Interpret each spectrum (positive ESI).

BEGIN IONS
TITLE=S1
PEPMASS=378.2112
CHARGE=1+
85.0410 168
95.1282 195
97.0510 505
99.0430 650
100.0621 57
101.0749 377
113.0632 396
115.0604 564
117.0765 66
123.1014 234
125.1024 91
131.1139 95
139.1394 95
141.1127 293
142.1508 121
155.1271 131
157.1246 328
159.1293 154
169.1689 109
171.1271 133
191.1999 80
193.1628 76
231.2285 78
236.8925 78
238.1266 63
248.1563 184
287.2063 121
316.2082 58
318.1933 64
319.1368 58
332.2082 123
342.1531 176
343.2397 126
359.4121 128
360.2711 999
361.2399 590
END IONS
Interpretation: Low-mass fragments fit 169.1689 C10H21N2+, 141.1127 C6H13N4+. Observed at 4.8 min.

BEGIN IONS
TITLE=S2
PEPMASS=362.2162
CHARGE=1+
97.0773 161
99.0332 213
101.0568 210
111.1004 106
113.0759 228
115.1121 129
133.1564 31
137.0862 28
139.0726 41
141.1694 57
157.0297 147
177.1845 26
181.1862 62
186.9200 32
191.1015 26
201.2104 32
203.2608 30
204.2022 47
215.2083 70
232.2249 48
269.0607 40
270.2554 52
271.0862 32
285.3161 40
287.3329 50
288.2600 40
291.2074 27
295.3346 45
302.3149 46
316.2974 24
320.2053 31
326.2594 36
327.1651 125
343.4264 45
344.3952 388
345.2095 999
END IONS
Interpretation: Ion formula C17H32NO7+; adduct and structure open. This scan alone may not settle the call. Observed at 4.8 min.

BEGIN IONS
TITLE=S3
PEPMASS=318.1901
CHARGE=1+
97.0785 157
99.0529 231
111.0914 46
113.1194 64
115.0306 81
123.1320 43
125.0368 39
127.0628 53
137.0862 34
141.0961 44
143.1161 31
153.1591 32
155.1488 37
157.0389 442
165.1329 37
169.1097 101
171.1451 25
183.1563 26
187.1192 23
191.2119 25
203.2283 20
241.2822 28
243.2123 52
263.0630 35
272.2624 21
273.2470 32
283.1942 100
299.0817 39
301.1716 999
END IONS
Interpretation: Ion formula C15H28NO6+; adduct and structure open. This scan alone may not settle the call. Some main peaks are unassigned, so the spectrum may be mixed. Observed at 4.8 min.

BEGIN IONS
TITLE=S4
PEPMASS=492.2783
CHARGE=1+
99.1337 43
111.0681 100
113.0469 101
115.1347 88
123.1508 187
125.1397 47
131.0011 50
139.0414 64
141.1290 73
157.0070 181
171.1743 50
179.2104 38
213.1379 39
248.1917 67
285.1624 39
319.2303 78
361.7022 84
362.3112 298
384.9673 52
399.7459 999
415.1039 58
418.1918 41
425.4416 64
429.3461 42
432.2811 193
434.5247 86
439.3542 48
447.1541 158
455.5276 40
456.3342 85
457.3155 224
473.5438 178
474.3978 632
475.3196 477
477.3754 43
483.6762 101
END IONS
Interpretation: Ion formula C23H42NO10+; adduct and structure open. This scan alone may not settle the call. Some main peaks are unassigned, so the spectrum may be mixed. Observed at 4.9 min.

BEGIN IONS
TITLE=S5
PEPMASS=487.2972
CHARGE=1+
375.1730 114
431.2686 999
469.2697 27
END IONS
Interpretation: Ion C29H44O4P+, likely [M+H]+ of C29H43O4P; structure open. Class: Organic phosphoric acids and derivatives. This scan alone may not settle the call. Estimated probability 0.88. Observed at 4.9 min.
Chance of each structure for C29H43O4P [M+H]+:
- 43% CC(C)(C)c1cc2c(c(C(C)(C)C)c1)OP(=O)(O)Oc1c(cc(C(C)(C)C)cc1C(C)(C)C)C2
- 3% CC(C)(C)c1ccc2c(C(C)(C)C)c1Cc1c(C(C)(C)C)ccc(c1C(C)(C)C)OP(=O)(O)O2
- 3% COP1(=O)Oc2c(cc(C(C)(C)C)cc2C(C)(C)C)-c2cc(C(C)(C)C)cc(C(C)(C)C)c2O1
- 3% CC(C)(C)c1cc2c(c(C(C)(C)C)c1)Cc1c(cc(C(C)(C)C)cc1C(C)(C)C)OP(=O)(O)O2
- 48% none of these
Peak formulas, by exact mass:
- 431.2686: C26H40O3P+ (C3H4O lost)

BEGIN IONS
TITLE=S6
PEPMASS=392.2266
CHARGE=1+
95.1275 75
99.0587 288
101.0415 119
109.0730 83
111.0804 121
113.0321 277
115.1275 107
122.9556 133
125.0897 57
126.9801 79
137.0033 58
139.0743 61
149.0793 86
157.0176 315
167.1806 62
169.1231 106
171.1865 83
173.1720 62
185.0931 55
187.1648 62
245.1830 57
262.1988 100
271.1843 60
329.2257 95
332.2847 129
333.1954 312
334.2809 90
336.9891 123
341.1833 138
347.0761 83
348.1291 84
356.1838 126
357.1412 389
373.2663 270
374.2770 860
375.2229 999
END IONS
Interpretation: Tentative composition C18H34NO8+. This scan alone may not settle the call. Observed at 4.9 min.

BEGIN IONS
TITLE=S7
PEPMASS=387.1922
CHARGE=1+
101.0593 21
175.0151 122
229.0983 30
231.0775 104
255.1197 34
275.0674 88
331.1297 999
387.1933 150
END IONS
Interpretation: Tentative composition C21H27N2O5+. Another ion of the same compound would help confirm this. Observed at 4.9 min.

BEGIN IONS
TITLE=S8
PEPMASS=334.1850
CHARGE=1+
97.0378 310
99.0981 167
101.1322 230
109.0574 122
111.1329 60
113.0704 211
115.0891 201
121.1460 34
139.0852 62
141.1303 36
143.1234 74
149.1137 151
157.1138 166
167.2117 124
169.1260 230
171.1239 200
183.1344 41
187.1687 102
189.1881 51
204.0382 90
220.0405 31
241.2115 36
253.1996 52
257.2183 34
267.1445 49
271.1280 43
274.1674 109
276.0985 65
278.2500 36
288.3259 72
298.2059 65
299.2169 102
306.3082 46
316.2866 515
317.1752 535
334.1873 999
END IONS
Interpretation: Low-mass fragments fit 113.0704 C5H9N2O+, 101.1322 C7H17+. Observed at 5.0 min.

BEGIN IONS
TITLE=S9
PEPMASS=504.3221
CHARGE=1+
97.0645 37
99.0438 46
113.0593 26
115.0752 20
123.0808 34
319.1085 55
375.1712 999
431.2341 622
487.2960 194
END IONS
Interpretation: Tentative composition C29H47NO4P+. Estimated probability 0.59. Observed at 5.0 min.
Chance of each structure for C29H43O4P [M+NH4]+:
- 47% CC(C)(C)c1cc2c(c(C(C)(C)C)c1)OP(=O)(O)Oc1c(cc(C(C)(C)C)cc1C(C)(C)C)C2
- 53% none of these
Peak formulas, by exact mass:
- 319.1085: C17H20O4P+ (C12H27N lost)
- 375.1712: C21H28O4P+ (C8H19N lost)
- 431.2341: C25H36O4P+ (C4H11N lost)
- 487.2960: C29H44O4P+ (NH3 lost)

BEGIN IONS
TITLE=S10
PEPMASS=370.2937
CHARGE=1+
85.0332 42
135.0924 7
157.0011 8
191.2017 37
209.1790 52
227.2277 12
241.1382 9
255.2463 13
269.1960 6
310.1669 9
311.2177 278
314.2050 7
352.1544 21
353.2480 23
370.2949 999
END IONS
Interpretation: Tentative composition C21H40NO4+. This scan alone may not settle the call. Observed at 5.1 min.

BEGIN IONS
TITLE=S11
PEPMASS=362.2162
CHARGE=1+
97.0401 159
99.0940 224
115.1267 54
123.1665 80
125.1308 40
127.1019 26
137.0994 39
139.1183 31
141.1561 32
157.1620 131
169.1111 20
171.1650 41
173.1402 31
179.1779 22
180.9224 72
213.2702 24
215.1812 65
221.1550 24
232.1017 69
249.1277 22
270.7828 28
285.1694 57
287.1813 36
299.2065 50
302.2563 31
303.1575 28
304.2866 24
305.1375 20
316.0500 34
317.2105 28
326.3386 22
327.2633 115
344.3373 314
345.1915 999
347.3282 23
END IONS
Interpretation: Ion C17H32NO7+, likely [M+NH4]+ of C17H28O7; structure open. This scan alone may not settle the call. Estimated probability 0.75. Observed at 5.2 min.
Peak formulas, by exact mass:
- 285.1694: C15H25O5+ (C2H7NO2 lost)
- 345.1915: C17H29O7+ (NH3 lost)

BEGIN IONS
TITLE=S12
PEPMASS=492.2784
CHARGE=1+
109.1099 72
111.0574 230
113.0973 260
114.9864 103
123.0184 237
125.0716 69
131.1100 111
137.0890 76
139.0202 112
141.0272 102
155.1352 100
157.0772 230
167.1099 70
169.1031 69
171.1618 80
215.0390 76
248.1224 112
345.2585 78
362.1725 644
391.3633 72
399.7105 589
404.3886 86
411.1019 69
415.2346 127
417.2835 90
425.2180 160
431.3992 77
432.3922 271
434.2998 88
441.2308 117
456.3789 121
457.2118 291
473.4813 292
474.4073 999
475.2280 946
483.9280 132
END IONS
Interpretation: Ion formula C23H42NO10+; adduct and structure open. This scan alone may not settle the call. Observed at 5.3 min.

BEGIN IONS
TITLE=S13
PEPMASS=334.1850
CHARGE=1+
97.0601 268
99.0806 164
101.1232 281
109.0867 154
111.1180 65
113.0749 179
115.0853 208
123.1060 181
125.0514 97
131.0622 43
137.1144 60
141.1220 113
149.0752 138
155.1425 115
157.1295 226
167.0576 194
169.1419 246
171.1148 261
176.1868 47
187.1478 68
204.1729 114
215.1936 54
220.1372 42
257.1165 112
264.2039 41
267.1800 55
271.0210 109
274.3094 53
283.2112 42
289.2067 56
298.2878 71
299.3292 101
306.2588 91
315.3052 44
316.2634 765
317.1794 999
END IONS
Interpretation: Ion formula C15H28NO7+; adduct and structure open. This scan alone may not settle the call. Some main peaks are unassigned, so the spectrum may be mixed. Observed at 5.4 min.

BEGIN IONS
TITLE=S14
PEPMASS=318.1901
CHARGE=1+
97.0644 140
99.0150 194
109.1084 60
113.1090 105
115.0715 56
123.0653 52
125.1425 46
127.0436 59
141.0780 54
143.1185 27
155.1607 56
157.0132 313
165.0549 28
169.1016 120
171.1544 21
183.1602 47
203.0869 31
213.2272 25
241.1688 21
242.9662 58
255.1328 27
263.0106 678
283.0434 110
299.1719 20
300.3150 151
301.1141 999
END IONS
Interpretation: Ion formula C15H28NO6+; adduct and structure open. This scan alone may not settle the call. Some main peaks are unassigned, so the spectrum may be mixed. Observed at 5.4 min.

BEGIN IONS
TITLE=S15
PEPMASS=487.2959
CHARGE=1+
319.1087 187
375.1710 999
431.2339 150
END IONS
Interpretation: Tentatively CC(C)(C)c1cc2c(c(C(C)(C)C)c1)OP(=O)(O)Oc1c(cc(C(C)(C)C)cc1C(C)(C)C)C2 (C29H43O4P, [M+H]+). Class: Organic phosphoric acids and derivatives. Estimated probability 0.53. Observed at 5.5 min.
Chance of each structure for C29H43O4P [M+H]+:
- 53% CC(C)(C)c1cc2c(c(C(C)(C)C)c1)OP(=O)(O)Oc1c(cc(C(C)(C)C)cc1C(C)(C)C)C2
- 4% CC(C)(C)c1ccc2c(C(C)(C)C)c1Cc1c(C(C)(C)C)ccc(c1C(C)(C)C)OP(=O)(O)O2
- 4% COP1(=O)Oc2c(cc(C(C)(C)C)cc2C(C)(C)C)-c2cc(C(C)(C)C)cc(C(C)(C)C)c2O1
- 4% CC(C)(C)c1cc2c(c(C(C)(C)C)c1)Cc1c(cc(C(C)(C)C)cc1C(C)(C)C)OP(=O)(O)O2
- 35% none of these
Peak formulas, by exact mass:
- 319.1087: C17H20O4P+ (C12H24 lost)
- 375.1710: C21H28O4P+ (C8H16 lost)
- 431.2339: C25H36O4P+ (C4H8 lost)

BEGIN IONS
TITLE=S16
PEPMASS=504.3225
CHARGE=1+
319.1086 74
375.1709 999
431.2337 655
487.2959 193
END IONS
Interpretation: Tentative composition C29H47NO4P+. Estimated probability 0.59. Observed at 5.5 min.
Chance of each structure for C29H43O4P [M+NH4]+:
- 47% CC(C)(C)c1cc2c(c(C(C)(C)C)c1)OP(=O)(O)Oc1c(cc(C(C)(C)C)cc1C(C)(C)C)C2
- 53% none of these
Peak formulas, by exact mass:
- 319.1086: C17H20O4P+ (C12H27N lost)
- 375.1709: C21H28O4P+ (C8H19N lost)
- 431.2337: C25H36O4P+ (C4H11N lost)
- 487.2959: C29H44O4P+ (NH3 lost)

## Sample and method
Species: Homo sapiens
Instrument: LTQ Velos ETD
Study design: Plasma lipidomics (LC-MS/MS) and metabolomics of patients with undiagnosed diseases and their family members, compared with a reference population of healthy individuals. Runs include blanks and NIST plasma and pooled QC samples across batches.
Method: LC-MS/MS lipidomics, positive mode
Material: blood plasma
Title: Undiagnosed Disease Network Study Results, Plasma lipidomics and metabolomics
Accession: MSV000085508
